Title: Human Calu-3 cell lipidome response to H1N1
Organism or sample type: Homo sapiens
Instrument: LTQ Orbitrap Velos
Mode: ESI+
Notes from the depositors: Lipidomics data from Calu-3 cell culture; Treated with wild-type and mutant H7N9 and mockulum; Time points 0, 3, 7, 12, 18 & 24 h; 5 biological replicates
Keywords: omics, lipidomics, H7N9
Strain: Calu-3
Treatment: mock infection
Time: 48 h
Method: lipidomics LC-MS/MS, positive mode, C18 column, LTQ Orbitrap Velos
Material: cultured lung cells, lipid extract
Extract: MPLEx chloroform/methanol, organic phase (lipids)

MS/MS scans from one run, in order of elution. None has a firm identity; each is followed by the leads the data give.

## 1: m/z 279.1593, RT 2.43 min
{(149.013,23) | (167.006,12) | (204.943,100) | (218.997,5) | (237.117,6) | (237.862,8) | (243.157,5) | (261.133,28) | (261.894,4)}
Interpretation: Ion formula probably C16H23O4+. This scan alone may not settle the call. Much of the strong signal is not assigned to this ion.

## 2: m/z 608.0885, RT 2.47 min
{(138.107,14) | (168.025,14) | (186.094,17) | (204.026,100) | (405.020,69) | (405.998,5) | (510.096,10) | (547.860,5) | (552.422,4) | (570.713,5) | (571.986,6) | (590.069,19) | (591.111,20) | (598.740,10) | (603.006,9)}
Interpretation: Ion formula probably C17H28N3O17P2+. Confidence 0.66.
Fragment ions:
204.026 = C3H11NO7P+

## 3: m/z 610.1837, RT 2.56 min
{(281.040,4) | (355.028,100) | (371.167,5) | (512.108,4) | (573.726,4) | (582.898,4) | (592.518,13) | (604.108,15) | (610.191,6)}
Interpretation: Reads as siloxane background ion. This scan alone may not settle the call. Confidence 0.93.

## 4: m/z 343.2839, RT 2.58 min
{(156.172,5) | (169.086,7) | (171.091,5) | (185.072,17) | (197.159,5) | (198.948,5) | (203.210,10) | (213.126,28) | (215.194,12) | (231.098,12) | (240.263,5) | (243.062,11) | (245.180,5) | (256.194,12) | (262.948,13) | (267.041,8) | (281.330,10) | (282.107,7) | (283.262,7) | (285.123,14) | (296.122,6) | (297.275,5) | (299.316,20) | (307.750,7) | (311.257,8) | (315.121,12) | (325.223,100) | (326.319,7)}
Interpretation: Ion formula probably C20H39O4+. Much of the strong signal is not assigned to this ion.

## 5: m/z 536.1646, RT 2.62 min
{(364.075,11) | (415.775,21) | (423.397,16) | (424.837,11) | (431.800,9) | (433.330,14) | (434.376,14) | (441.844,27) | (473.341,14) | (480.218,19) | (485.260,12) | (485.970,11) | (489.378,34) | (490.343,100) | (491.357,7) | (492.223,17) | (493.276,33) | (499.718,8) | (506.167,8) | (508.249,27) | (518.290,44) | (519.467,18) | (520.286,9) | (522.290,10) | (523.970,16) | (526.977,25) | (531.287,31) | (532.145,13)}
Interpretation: Reads as siloxane background ion. This scan alone may not settle the call. Confidence 0.93.

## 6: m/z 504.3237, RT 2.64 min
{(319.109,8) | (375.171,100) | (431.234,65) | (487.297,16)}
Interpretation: Ion formula probably C29H47NO4P+. Confidence 0.59.
Fragment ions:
319.109 = C17H20O4P+
375.171 = C21H28O4P+
431.234 = C25H36O4P+
487.297 = C29H44O4P+
Structure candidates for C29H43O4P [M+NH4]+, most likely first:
CC(C)(C)c1cc2c(c(C(C)(C)C)c1)OP(=O)(O)Oc1c(cc(C(C)(C)C)cc1C(C)(C)C)C2: 29%
none of these: 71%

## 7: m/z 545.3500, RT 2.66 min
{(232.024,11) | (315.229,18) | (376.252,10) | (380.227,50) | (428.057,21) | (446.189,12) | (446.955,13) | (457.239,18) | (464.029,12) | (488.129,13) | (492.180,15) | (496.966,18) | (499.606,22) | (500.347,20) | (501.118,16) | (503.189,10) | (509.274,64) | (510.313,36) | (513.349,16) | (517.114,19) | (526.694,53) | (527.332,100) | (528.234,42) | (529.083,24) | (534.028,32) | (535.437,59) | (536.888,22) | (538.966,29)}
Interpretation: Ion formula probably C31H50N2O4P+. This ion alone may not settle the call. Much of the strong signal is not assigned to this ion.

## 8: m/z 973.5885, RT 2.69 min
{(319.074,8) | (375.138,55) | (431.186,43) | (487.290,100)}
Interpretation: Ion formula probably C58H87O8P2+. This scan alone may not settle the call. Confidence 0.82.
Fragment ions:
375.138 = C27H19O2+
431.186 = C27H27O5+
Structure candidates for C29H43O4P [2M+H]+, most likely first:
CC(C)(C)c1cc2c(c(C(C)(C)C)c1)OP(=O)(O)Oc1c(cc(C(C)(C)C)cc1C(C)(C)C)C2: 30%
none of these: 70%
